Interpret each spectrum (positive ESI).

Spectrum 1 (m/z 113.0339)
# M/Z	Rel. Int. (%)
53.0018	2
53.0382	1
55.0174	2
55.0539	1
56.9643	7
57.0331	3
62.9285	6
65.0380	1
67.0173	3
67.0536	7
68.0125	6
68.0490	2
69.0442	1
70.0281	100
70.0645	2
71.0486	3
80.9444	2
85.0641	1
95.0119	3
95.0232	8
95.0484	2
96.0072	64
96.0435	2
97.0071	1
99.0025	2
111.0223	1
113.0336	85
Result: Tentatively Uracil, O=c1cc[nH]c(=O)[nH]1 (C4H4N2O2, [M+H]+). Class: Diazines. Eluted at 3.3 min.
Candidates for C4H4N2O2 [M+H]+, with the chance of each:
- 0.61 Uracil, O=c1cc[nH]c(=O)[nH]1
- 0.39 none of these
Annotated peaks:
- 113.0336: C4H5N2O2+ precursor
- 96.0072: C4H2NO2+ loss of NH3
- 95.0232: C4H3N2O+ loss of H2O
- 70.0281: C3H4NO+ loss of HNCO
- 68.0125: C3H2NO+ loss of CH3NO

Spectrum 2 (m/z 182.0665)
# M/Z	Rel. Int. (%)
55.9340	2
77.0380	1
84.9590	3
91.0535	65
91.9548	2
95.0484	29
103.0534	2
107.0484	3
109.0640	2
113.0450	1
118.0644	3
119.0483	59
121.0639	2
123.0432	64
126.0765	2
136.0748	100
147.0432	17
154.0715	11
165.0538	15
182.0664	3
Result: Tentative composition C6H8N5O2+. This spectrum alone may not be enough to confirm it. Eluted at 3.3 min.

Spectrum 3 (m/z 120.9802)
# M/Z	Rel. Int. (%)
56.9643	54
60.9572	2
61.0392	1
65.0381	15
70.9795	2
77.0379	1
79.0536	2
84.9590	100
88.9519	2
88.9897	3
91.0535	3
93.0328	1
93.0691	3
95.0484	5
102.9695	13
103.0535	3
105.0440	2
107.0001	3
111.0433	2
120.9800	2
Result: Likely calcium adduct ion: CaCH5O4+. Eluted at 3.3 min.

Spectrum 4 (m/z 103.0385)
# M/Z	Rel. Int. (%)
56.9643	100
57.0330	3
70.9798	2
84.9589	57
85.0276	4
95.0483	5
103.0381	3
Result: Tentative composition C4H7O3+. This spectrum alone may not be enough to confirm it. Much of the strong signal is not assigned to this ion. Eluted at 3.3 min.

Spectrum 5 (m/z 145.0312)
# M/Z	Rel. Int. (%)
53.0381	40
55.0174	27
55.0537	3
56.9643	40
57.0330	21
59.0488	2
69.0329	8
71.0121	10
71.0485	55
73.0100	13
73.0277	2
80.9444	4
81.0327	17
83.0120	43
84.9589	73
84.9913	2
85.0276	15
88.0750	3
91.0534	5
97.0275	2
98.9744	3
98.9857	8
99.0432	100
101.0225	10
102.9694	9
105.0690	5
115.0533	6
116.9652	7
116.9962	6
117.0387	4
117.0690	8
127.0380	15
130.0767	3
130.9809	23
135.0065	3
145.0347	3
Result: Tentative composition C6H9O2S+. Another ion of the same compound would help confirm this. Eluted at 3.3 min.
Annotated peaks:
- 99.0432: C5H7O2+ loss of CH2S
- 85.0276: C4H5O2+ loss of C2H4S
- 83.0120: C4H3O2+ loss of C2H6S
- 81.0327: C5H5O+ loss of CH4OS
- 73.0100: C3H5S+ loss of C3H4O2
- 71.0485: C4H7O+ loss of C2H2OS
- 71.0121: C3H3O2+ loss of C3H6S
- 69.0329: C4H5O+ loss of C2H4OS
- 57.0330: C3H5O+ loss of C3H4OS
- 55.0174: C3H3O+ loss of C3H6OS
- 53.0381: C4H5+ loss of C2H4O2S

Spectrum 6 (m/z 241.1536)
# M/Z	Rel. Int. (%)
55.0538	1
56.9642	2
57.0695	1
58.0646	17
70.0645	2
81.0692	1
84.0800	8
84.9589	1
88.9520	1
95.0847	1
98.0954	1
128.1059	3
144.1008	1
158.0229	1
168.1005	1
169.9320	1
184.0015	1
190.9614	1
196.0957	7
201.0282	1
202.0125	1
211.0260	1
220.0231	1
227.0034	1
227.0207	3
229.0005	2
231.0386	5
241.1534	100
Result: Tentatively Ethamivan, CCN(CC)C(=O)c1ccc(O)c(OC)c1 (C12H17NO3, [M+NH4]+). Eluted at 3.4 min.
Candidates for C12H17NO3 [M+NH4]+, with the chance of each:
- 0.57 Ethamivan, CCN(CC)C(=O)c1ccc(O)c(OC)c1
- 0.43 none of these
Annotated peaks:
- 241.1534: C12H21N2O3+ precursor
- 196.0957: C10H14NO3+ loss of C2H7N
- 168.1005: C9H14NO2+ loss of C3H7NO
- 144.1008: C7H14NO2+ loss of C5H7NO
- 128.1059: C7H14NO+
- 98.0954: C6H12N+
- 84.0800: C5H10N+
- 81.0692: C6H9+
- 70.0645: C4H8N+
- 58.0646: C3H8N+
- 55.0538: C4H7+

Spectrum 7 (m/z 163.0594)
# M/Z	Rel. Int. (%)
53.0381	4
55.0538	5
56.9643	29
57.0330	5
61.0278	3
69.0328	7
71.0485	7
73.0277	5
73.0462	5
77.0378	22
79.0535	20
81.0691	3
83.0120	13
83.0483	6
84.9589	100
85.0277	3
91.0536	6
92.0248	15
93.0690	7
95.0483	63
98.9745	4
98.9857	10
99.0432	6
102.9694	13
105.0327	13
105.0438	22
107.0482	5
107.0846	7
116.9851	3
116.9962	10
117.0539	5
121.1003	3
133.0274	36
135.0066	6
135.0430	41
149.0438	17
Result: Tentative composition C6H11O5+. Much of the strong signal is not assigned to this ion. Eluted at 3.4 min.

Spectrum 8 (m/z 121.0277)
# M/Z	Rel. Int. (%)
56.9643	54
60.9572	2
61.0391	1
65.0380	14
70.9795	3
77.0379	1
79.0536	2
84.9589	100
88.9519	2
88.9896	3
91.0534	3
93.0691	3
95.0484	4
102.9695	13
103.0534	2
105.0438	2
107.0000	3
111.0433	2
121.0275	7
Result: Likely calcium adduct ion: CaCH9N2O2+. Eluted at 3.4 min.

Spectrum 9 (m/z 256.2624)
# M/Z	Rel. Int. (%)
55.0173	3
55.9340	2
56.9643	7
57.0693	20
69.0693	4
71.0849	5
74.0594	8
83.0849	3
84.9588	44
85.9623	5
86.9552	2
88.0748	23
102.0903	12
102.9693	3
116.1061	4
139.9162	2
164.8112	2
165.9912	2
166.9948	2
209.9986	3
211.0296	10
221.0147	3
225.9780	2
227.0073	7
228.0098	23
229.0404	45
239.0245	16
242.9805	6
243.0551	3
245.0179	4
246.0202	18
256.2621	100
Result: The ion is C16H34NO+. Much of the strong signal is not assigned to this ion. Eluted at 3.4 min.

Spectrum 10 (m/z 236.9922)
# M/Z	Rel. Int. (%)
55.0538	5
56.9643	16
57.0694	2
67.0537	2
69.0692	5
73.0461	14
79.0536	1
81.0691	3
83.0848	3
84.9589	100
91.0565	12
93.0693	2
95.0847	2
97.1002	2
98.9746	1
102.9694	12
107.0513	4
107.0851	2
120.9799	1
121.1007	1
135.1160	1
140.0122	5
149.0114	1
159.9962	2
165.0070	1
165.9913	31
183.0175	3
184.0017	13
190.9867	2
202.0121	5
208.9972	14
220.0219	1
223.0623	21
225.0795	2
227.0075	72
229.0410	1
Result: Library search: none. No confident formula. Losses from the precursor: CO to 208.9972. Eluted at 3.4 min.

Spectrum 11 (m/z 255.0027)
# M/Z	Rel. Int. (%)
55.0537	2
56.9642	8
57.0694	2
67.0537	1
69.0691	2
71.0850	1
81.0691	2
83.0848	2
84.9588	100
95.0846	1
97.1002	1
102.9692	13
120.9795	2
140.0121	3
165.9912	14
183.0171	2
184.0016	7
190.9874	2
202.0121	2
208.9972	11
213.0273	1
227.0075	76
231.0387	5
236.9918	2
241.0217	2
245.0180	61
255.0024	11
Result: Likely calcium adduct ion: CaC6H7N4O5+. Eluted at 3.4 min.

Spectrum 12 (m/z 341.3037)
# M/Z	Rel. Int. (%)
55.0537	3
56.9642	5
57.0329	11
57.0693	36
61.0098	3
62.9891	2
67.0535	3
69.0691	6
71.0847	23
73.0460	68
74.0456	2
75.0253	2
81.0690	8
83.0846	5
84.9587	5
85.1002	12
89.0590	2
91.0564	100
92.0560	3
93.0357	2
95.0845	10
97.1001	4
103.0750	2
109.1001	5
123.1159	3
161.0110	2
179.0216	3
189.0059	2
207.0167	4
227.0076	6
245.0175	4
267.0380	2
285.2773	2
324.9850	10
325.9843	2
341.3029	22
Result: The ion is C21H41O3+. A better scan would help confirm this. Much of the strong signal is not assigned to this ion. Eluted at 3.4 min.

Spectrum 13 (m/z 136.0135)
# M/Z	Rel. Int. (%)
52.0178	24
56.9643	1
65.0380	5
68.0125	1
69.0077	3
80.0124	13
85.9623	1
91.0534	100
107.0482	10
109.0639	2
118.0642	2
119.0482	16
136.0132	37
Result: The ion is C5H2N3O2+. Another ion of the same compound would help confirm this. Much of the strong signal is not assigned to this ion. Eluted at 3.4 min.

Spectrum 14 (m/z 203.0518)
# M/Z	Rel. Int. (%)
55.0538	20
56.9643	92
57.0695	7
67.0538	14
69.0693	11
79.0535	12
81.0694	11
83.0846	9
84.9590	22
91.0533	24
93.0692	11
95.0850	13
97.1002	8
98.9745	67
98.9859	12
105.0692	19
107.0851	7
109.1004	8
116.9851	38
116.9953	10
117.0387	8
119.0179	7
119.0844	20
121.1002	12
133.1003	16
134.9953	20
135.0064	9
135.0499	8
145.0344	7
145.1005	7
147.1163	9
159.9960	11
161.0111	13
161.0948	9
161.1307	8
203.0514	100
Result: Tentative composition C6H12NaO6+. This spectrum alone may not be enough to confirm it. Much of the strong signal is not assigned to this ion. Eluted at 3.4 min.

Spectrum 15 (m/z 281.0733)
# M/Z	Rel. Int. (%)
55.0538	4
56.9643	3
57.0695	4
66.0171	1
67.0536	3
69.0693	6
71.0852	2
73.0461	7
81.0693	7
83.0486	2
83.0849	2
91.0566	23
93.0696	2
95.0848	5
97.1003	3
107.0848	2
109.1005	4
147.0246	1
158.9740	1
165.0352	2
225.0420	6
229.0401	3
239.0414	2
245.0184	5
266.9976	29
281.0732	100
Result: Likely siloxane background ion. Eluted at 3.4 min.

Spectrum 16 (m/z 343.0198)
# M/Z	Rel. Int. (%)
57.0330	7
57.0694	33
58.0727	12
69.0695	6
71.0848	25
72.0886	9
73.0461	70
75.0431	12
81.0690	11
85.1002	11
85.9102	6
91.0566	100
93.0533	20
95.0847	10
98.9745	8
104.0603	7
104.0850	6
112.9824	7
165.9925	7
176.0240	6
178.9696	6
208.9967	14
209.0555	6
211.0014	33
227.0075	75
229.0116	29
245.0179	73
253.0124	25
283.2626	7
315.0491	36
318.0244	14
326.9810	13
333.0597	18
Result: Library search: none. No confident formula. By mass alone: 95.0847 C7H11+, 93.0533 C3H9O3+, 85.1002 C6H13+, 81.0690 C6H9+, 75.0431 C3H7O2+, 71.0848 C5H11+, 69.0695 C5H9+, 57.0694 C4H9+, 57.0330 C3H5O+. Eluted at 3.4 min.

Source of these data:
Species: Homo sapiens
Acquired on: Orbitrap Fusion Lumos
Extract: cold ethanol protein precipitation
Material: plasma (NIST RM 8231 suite)
Group: suite 1 material A
Method: C18 HSS T3, positive mode
Data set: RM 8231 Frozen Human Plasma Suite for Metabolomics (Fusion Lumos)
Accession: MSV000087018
